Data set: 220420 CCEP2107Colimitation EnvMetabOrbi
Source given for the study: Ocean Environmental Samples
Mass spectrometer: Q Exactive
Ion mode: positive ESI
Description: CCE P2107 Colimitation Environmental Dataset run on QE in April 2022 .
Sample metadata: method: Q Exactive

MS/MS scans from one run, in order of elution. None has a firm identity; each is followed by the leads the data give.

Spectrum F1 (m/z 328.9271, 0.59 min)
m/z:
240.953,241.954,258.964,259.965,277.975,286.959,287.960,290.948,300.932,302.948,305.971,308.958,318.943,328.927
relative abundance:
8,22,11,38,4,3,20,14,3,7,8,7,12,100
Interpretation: Reads as inorganic or metal-containing ion. (p = 0.80)

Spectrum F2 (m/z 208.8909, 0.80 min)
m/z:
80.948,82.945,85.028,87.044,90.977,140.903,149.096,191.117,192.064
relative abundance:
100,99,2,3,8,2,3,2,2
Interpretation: Reads as inorganic or metal-containing ion. (p = 0.80)

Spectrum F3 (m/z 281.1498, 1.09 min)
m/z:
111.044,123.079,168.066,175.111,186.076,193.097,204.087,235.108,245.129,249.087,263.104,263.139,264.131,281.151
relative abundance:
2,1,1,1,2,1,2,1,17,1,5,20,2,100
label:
C6H7O2+,-,C8H10NO3+,C12H15O+,C8H12NO4+ loss of C6H9N,C10H13N2O2+ loss of C4H8O2,-,C12H15N2O3+ loss of C2H6O,C14H17N2O2+ loss of 2 H2O,-,-,C14H19N2O3+ loss of H2O,-,precursor
Interpretation: Composition C14H21N2O4+; not identified further. This scan alone may not settle the call. (p = 0.98)

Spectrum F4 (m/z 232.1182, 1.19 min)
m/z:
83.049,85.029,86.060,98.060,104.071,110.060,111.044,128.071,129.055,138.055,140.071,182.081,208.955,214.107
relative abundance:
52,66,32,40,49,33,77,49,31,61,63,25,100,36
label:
C5H7O+,C4H5O2+,C4H8NO+,C5H8NO+,C4H10NO2+,C6H8NO+,C6H7O2+,C6H10NO2+,C6H9O3+,C7H8NO2+ loss of C3H10O3,C7H10NO2+ loss of C3H8O3,C9H12NO3+ loss of CH6O2,-,C10H16NO4+ loss of H2O
Interpretation: Composition C10H18NO5+; not identified further. (p = 1.00)

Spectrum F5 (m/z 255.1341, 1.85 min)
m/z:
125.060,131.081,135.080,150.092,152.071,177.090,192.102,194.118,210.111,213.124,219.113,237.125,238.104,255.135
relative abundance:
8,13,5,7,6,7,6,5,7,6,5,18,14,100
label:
C7H9O2+,C5H11N2O2+,C9H11O+,C9H12NO+,C8H10NO2+,C11H13O2+ loss of CH6N2O2,C11H14NO2+ loss of CH5NO2,C11H16NO2+ loss of CH3NO2,-,C10H17N2O3+ loss of C2H2O,C12H15N2O2+ loss of 2 H2O,-,-,precursor
Interpretation: Tentative composition C12H19N2O4+. (p = 0.83)

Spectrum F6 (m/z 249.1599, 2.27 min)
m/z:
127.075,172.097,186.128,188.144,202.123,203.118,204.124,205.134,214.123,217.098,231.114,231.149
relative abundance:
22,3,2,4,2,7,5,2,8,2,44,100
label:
C7H11O2+,-,-,-,-,C12H15N2O+ loss of C2H6O,-,-,C14H16NO+ loss of H2O + NH3,-,-,C14H19N2O+ loss of H2O
Interpretation: Likely formula C14H20N2O2 ([M+H]+, ion C14H21N2O2+). (p = 0.71)

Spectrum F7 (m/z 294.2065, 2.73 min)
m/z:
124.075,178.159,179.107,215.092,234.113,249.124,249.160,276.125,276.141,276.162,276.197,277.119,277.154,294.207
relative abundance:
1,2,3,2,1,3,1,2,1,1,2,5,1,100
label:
C7H10NO+,C12H20N+,C11H15O2+,-,-,-,-,-,-,-,C17H26NO2+ loss of H2O,-,-,precursor
Interpretation: Tentative composition C17H28NO3+. (p = 0.80)

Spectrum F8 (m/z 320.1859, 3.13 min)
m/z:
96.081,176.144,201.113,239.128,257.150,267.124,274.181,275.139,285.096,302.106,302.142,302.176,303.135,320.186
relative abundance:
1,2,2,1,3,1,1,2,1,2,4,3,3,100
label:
C6H10N+,C12H18N+,C10H17O4+,C13H19O4+ loss of C5H7N,-,-,-,-,-,-,-,C18H24NO3+ loss of H2O,-,precursor
Interpretation: Tentative composition C18H26NO4+. (p = 0.68)

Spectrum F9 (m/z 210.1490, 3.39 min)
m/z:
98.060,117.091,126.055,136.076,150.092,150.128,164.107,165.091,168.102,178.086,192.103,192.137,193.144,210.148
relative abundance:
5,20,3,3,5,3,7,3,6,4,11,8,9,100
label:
C5H8NO+,C6H13O2+ loss of C6H7N,C6H8NO2+ loss of C6H12,C8H10NO+ loss of C4H10O,C9H12NO+ loss of C3H8O,C10H16N+ loss of C2H4O2,C10H14NO+ loss of C2H6O,C10H13O2+ loss of C2H7N,C9H14NO2+ loss of C3H6,-,-,-,-,precursor
Interpretation: Composition C12H20NO2+; not identified further. This scan alone may not settle the call. (p = 0.96)

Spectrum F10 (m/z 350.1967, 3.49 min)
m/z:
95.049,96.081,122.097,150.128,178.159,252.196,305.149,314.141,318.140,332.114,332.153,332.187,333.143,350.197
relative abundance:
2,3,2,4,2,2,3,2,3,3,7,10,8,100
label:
C6H7O+,C6H10N+,C8H12N+,C10H16N+,C12H20N+,C15H26NO2+ loss of C4H2O3,-,-,-,-,-,C19H26NO4+ loss of H2O,-,precursor
Interpretation: Tentative composition C19H28NO5+. (p = 0.57)

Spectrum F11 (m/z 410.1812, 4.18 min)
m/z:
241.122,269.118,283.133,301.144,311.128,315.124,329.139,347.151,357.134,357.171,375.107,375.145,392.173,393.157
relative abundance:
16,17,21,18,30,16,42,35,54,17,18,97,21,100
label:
C16H17O2+,C17H17O3+,C18H19O3+,C18H21O4+,C19H19O4+ loss of CH9NO4,C18H19O5+ loss of C2H9NO3,C19H21O5+ loss of CH7NO3,-,C20H21O6+ loss of 2 H2O + NH3,-,-,C20H23O7+ loss of H2O + NH3,-,-
Interpretation: Likely formula C20H24O8 ([M+NH4]+, ion C20H28NO8+). (p = 0.97)

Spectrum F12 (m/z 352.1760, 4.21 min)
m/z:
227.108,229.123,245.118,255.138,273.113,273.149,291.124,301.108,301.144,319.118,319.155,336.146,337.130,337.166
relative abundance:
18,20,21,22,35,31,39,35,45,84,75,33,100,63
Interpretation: Tentative composition C18H26NO6+. This ion alone may not settle the call.

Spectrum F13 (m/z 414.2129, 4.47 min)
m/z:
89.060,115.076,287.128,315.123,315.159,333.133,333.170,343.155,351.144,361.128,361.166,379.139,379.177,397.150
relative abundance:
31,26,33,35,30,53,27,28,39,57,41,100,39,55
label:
C4H9O2+,C6H11O2+,C17H19O4+,C18H19O5+ loss of C2H13NO3,C19H23O4+ loss of CH9NO4,C18H21O6+ loss of C2H11NO2,C19H25O5+ loss of CH7NO3,C20H23O5+ loss of H9NO3,C18H23O7+ loss of C2H9NO,-,C20H25O6+ loss of 2 H2O + NH3,-,-,-
Interpretation: Likely formula C20H28O8 ([M+NH4]+, ion C20H32NO8+). (p = 0.97)

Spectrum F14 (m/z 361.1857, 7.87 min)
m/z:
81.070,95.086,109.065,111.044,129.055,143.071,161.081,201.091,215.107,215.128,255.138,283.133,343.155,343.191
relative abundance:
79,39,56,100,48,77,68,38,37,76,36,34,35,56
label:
C6H9+,C7H11+,C7H9O+,C6H7O2+,C6H9O3+,C7H11O3+,C7H13O4+,-,C14H15O2+,C11H19O4+,-,-,-,-
Interpretation: Tentative composition C17H29O8+. This scan alone may not settle the call. (p = 0.71)

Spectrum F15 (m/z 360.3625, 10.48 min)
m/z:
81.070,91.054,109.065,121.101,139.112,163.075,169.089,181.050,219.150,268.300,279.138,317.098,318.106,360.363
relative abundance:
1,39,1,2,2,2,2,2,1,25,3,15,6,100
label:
-,C7H7+,-,C9H13+,-,-,-,-,-,C18H38N+ loss of C7H8,-,-,-,precursor
Interpretation: [M]+ of C25H46N: Cetalkonium, CCCCCCCCCCCCCCCC[N+](C)(C)Cc1ccccc1, or an isomer much like it. Class: Benzene and substituted derivatives. This scan alone may not settle the call. (p = 0.90).
Chance of each structure for C25H46N [M]+: Cetalkonium, CCCCCCCCCCCCCCCC[N+](C)(C)Cc1ccccc1: 0.90; other: 0.10

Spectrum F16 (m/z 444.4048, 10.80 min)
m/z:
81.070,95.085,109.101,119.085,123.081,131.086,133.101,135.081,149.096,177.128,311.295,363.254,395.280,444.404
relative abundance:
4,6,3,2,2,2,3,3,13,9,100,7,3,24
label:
-,C7H11+,-,-,-,-,-,-,C10H13O+,C12H17O+,C20H39O2+,-,-,precursor
Interpretation: Tentative composition C26H54NO4+. (p = 0.67)

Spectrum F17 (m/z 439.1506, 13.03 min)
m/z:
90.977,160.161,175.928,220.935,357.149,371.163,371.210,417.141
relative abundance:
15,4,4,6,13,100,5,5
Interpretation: Formula candidates: C26H24NaO5+ 0.10. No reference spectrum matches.

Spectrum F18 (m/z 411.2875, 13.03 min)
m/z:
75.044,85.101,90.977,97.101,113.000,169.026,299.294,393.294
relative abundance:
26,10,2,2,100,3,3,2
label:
C3H7O2+,C6H13+,-,-,CH6O4P+,-,-,-
Interpretation: [M+H]+ of C20H43O6P; a weak lead is mlpa(O-16:0), CCCCCCCCCCCCCCCCOCC(O)COP(=O)(O)OC or something close to it. Class: Glycerophospholipids. (p = 0.61).
Chance of each structure for C20H43O6P [M+H]+: mlpa(O-16:0), CCCCCCCCCCCCCCCCOCC(O)COP(=O)(O)OC: 0.61; other: 0.39
